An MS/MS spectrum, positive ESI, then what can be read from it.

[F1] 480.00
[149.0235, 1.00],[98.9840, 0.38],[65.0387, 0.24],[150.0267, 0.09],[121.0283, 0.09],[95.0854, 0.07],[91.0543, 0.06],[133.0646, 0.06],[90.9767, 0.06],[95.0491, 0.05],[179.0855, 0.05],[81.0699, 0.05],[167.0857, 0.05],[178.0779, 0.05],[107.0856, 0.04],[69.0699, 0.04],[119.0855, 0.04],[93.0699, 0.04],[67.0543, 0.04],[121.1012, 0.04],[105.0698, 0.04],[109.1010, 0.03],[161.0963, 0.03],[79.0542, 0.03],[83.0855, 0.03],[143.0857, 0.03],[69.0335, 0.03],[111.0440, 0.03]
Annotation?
Fragments with one fitting formula: 133.0646 C9H9O+, 121.0283 C7H5O2+, 95.0854 C7H11+, 95.0491 C6H7O+, 91.0543 C7H7+, 81.0699 C6H9+, 65.0387 C5H5+. tR 17.9 min.

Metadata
Source given for the study: Water
Study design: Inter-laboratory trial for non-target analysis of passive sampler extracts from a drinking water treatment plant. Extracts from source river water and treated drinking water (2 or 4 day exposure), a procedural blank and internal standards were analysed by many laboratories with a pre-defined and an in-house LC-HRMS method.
Material: drinking water passive sampler extract
Method: in-house method, reversed-phase LC-HRMS
